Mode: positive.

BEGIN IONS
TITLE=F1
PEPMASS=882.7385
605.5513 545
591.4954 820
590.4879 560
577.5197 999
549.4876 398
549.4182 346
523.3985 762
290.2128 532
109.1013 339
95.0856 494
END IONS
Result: Low-mass fragments fit 109.1013 C8H13+, 95.0856 C7H11+. RT = 561 s CE 35.

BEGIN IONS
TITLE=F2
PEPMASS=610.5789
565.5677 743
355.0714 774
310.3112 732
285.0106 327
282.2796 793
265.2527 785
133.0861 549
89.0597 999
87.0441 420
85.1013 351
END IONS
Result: A weak lead: Cer 38:0;O4, C38H77NO5, [M+H-H2O]+. Confidence 0.54. RT = 565 s CE 35.
Fragment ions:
310.3112 C20H40NO+
282.2796 C18H36NO+
265.2527 C18H33O+
87.0441 C4H7O2+
85.1013 C6H13+

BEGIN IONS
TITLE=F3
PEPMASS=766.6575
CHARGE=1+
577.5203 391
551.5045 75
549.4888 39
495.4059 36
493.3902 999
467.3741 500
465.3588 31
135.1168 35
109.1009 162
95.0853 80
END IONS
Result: Best ion formula, uncertain: C46H88NO7+. RT = 562 s CE 35.
Fragment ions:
577.5203 C37H69O4+
551.5045 C35H67O4+
493.3902 C30H53O5+
467.3741 C28H51O5+
109.1009 C8H13+
95.0853 C7H11+

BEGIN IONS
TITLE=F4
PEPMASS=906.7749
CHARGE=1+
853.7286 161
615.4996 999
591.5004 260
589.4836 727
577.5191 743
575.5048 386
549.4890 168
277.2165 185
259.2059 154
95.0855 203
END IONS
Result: Best ion formula, uncertain: C55H104NO8+. Likely class: Glycerolipids. Confidence 0.89. RT = 564 s CE 35.
Fragment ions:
853.7286 C55H97O6+ (2 H2O + NH3 lost)
591.5004 C37H67O5+
589.4836 C37H65O5+
577.5191 C37H69O4+
575.5048 C37H67O4+
549.4890 C35H65O4+
277.2165 C18H29O2+
259.2059 C18H27O+
95.0855 C7H11+

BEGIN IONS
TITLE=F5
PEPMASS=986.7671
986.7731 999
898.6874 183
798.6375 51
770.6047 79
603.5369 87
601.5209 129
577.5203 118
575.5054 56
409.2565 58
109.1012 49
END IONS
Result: Low-mass fragments fit 109.1012 C8H13+. RT = 561 s CE 35.

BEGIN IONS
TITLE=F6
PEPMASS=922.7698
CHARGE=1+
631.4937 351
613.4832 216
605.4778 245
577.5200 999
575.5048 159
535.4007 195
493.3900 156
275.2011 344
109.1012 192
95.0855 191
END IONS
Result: Likely formula C55H100O9 ([M+NH4]+, ion C55H104NO9+). Confidence 0.80. RT = 564 s CE 35.
Fragment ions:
605.4778 C37H65O6+
577.5200 C37H69O4+
575.5048 C37H67O4+
535.4007 C32H55O6+
493.3900 C30H53O5+
275.2011 C18H27O2+
109.1012 C8H13+
95.0855 C7H11+

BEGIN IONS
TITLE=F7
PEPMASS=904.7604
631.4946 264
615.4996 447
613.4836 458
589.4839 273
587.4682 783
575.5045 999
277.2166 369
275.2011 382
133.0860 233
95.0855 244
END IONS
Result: Best ion formula, uncertain: C55H102NO8+. RT = 565 s CE 35.
Fragment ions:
631.4946 C39H67O6+
615.4996 C39H67O5+
589.4839 C37H65O5+
587.4682 C37H63O5+
575.5045 C37H67O4+
277.2166 C18H29O2+
275.2011 C18H27O2+
95.0855 C7H11+

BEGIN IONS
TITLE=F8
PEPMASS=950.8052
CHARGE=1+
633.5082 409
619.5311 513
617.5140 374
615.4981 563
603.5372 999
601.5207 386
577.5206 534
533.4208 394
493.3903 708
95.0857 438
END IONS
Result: Best ion formula, uncertain: C57H108NO9+. Confidence 0.55. RT = 567 s CE 35.
Fragment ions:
633.5082 C39H69O6+
619.5311 C39H71O5+
617.5140 C39H69O5+
603.5372 C39H71O4+
601.5207 C39H69O4+
577.5206 C37H69O4+
533.4208 C33H57O5+
493.3903 C30H53O5+
95.0857 C7H11+

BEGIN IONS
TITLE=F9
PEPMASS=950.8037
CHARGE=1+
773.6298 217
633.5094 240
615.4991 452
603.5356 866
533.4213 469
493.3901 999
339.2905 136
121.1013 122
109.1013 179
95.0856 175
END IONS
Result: Best ion formula, uncertain: C57H108NO9+. RT = 561 s CE 35.
Fragment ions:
633.5094 C39H69O6+
603.5356 C39H71O4+
533.4213 C33H57O5+
493.3901 C30H53O5+
339.2905 C21H39O3+
121.1013 C9H13+
109.1013 C8H13+
95.0856 C7H11+

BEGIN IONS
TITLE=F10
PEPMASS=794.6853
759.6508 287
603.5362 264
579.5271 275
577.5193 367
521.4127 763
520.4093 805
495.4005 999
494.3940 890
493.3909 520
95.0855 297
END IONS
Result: Best ion formula, uncertain: C48H92NO7+. RT = 562 s CE 35.

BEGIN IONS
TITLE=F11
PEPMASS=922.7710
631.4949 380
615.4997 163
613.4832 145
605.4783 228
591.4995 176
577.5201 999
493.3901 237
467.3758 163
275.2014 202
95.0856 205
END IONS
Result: Likely formula C55H100O9 ([M+NH4]+, ion C55H104NO9+). Likely class: Glycerolipids. Confidence 0.80. RT = 561 s CE 35.
Fragment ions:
605.4783 C37H65O6+
591.4995 C37H67O5+
577.5201 C37H69O4+
493.3901 C30H53O5+
467.3758 C31H49NO2+•
275.2014 C18H27O2+
95.0856 C7H11+

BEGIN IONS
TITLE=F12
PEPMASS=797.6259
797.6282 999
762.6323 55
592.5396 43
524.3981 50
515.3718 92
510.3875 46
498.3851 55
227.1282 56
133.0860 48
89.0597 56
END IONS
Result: Best ion formula, uncertain: C48H86NaO7+. Confidence 0.66. The spectrum may be mixed. RT = 565 s CE 35.
Fragment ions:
797.6282 C48H86NaO7+ precursor
227.1282 C12H19O4+

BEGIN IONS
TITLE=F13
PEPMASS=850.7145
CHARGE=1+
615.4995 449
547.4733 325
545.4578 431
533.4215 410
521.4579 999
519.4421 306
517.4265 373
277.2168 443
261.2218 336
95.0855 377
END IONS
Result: Best ion formula, uncertain: C51H96NO8+. RT = 564 s CE 35.
Fragment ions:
547.4733 C35H63O4+
545.4578 C35H61O4+
533.4215 C33H57O5+
521.4579 C33H61O4+
519.4421 C33H59O4+
517.4265 C33H57O4+
277.2168 C18H29O2+
261.2218 C18H29O+
95.0855 C7H11+

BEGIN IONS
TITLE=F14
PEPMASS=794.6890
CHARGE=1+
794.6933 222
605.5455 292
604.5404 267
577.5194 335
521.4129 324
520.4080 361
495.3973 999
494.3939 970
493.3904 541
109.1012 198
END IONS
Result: Best ion formula, uncertain: C48H92NO7+. RT = 565 s CE 35.

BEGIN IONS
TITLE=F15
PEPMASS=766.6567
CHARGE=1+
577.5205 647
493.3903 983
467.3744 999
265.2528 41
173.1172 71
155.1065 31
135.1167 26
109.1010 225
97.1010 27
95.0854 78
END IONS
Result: Best ion formula, uncertain: C46H88NO7+. RT = 565 s CE 35.
Fragment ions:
577.5205 C37H69O4+
493.3903 C30H53O5+
467.3744 C28H51O5+
265.2528 C18H33O+
173.1172 C9H17O3+
109.1010 C8H13+
95.0854 C7H11+

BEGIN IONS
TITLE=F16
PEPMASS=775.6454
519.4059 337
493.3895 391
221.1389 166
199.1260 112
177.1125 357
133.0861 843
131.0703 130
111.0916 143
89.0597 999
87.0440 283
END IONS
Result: Best ion formula, uncertain: C48H87O7+. RT = 563 s CE 35.
Fragment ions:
519.4059 C32H55O5+
493.3895 C30H53O5+
131.0703 C6H11O3+
87.0440 C4H7O2+

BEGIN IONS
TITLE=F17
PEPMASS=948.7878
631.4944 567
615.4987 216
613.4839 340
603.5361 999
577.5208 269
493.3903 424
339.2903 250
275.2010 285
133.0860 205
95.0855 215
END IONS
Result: Best ion formula, uncertain: C57H106NO9+. RT = 562 s CE 35.
Fragment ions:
631.4944 C39H67O6+
615.4987 C39H67O5+
603.5361 C39H71O4+
577.5208 C37H69O4+
493.3903 C30H53O5+
339.2903 C21H39O3+
275.2010 C18H27O2+
95.0855 C7H11+

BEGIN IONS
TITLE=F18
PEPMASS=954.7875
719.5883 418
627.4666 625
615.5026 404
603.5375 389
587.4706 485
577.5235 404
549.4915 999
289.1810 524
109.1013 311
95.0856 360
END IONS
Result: Low-mass fragments fit 109.1013 C8H13+, 95.0856 C7H11+. RT = 564 s CE 35.

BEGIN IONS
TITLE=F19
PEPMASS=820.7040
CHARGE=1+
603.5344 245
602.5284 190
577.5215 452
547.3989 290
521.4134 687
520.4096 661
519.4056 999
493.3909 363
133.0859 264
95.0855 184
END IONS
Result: Likely formula C50H90O7 ([M+NH4]+, ion C50H94NO7+). Confidence 0.82. RT = 567 s CE 35.
Fragment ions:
603.5344 C39H71O4+
602.5284 C39H70O4+•
577.5215 C37H69O4+
519.4056 C32H55O5+
493.3909 C30H53O5+
95.0855 C7H11+

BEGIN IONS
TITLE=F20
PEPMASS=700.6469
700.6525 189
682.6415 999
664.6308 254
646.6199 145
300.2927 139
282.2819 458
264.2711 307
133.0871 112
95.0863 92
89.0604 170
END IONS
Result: Best ion formula, uncertain: C42H86NO6+. This ion alone may not settle the call. RT = 565 s CE 35.

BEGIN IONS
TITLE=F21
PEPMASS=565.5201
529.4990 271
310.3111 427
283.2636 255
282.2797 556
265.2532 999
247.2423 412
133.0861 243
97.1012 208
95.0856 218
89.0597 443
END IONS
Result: Best ion formula, uncertain: C36H69O4+. Likely class: Fatty Acyls. Confidence 0.79. RT = 564 s CE 35.
Fragment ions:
529.4990 C36H65O2+ (2 H2O lost)
283.2636 C18H35O2+
265.2532 C18H33O+
247.2423 C18H31+
97.1012 C7H13+
95.0856 C7H11+

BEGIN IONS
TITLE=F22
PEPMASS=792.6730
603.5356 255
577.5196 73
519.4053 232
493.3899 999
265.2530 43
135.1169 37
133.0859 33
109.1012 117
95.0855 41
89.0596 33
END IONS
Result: Best ion formula, uncertain: C48H90NO7+. RT = 567 s CE 35.
Fragment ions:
603.5356 C39H71O4+
577.5196 C37H69O4+
519.4053 C32H55O5+
493.3899 C30H53O5+
265.2530 C18H33O+
109.1012 C8H13+
95.0855 C7H11+

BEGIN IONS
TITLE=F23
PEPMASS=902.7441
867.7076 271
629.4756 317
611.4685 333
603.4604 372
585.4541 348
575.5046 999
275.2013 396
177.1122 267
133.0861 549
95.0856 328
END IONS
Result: Best ion formula, uncertain: C55H100NO8+. The spectrum may be mixed. RT = 563 s CE 35.
Fragment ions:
867.7076 C55H95O7+ (H2O + NH3 lost)
629.4756 C39H65O6+
603.4604 C37H63O6+
585.4541 C37H61O5+
575.5046 C37H67O4+
275.2013 C18H27O2+
95.0856 C7H11+

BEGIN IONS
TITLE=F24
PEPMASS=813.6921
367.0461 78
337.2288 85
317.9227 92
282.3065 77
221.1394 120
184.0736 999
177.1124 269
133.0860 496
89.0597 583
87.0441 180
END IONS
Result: Low-mass fragments fit 89.0597 C4H9O2+, 87.0441 C4H7O2+. Commonly read as 89.0597 (polyethylene glycol unit), though other structures fit. The spectrum may be mixed. RT = 563 s CE 35.

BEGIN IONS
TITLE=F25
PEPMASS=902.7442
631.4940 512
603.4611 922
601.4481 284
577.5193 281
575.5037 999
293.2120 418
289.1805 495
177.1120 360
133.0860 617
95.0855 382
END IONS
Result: Best ion formula, uncertain: C55H100NO8+. The spectrum may be mixed. RT = 566 s CE 35.
Fragment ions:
631.4940 C39H67O6+
603.4611 C37H63O6+
601.4481 C37H61O6+
577.5193 C37H69O4+
575.5037 C37H67O4+
293.2120 C18H29O3+
289.1805 C18H25O3+
95.0855 C7H11+

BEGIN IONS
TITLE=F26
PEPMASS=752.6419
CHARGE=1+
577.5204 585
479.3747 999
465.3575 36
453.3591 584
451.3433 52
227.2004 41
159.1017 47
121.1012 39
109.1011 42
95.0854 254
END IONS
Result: Best ion formula, uncertain: C45H86NO7+. RT = 566 s CE 35.
Fragment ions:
577.5204 C37H69O4+
479.3747 C29H51O5+
453.3591 C27H49O5+
451.3433 C27H47O5+
227.2004 C14H27O2+
159.1017 C8H15O3+
109.1011 C8H13+
95.0854 C7H11+

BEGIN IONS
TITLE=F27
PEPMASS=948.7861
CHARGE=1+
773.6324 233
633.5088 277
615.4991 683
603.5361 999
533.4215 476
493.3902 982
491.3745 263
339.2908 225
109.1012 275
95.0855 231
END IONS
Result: Low-mass fragments fit 109.1012 C8H13+, 95.0855 C7H11+. RT = 564 s CE 35.

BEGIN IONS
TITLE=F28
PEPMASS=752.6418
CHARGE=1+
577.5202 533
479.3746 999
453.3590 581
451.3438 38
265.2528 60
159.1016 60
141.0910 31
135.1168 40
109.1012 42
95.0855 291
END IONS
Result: Best ion formula, uncertain: C45H86NO7+. RT = 564 s CE 35.
Fragment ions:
577.5202 C37H69O4+
479.3746 C29H51O5+
453.3590 C27H49O5+
265.2528 C18H33O+
159.1016 C8H15O3+
135.1168 C10H15+
109.1012 C8H13+
95.0855 C7H11+

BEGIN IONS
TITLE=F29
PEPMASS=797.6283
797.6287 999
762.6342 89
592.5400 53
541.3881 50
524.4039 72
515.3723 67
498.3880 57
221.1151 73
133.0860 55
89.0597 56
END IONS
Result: Best ion formula, uncertain: C48H86NaO7+. The spectrum may be mixed. RT = 562 s CE 35.
Fragment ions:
797.6287 C48H86NaO7+ precursor
541.3881 C32H54NaO5+
221.1151 C11H18NaO3+

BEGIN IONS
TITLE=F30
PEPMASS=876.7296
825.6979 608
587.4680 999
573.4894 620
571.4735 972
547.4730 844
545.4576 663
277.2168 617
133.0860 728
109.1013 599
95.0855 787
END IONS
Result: Best ion formula, uncertain: C53H98NO8+. Confidence 0.76. RT = 564 s CE 35.
Fragment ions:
587.4680 C37H63O5+
573.4894 C37H65O4+
571.4735 C37H63O4+
547.4730 C35H63O4+
545.4576 C35H61O4+
277.2168 C18H29O2+
109.1013 C8H13+
95.0855 C7H11+

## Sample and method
MS platform: Obitrap ID-X Tribrid
Study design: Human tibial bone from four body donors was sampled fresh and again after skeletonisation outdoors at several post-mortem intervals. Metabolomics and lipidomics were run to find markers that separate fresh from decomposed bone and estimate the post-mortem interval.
Run details: run type: pooled QC; method: reversed-phase C18, positive ESI, lipidomics; material: Bone
Data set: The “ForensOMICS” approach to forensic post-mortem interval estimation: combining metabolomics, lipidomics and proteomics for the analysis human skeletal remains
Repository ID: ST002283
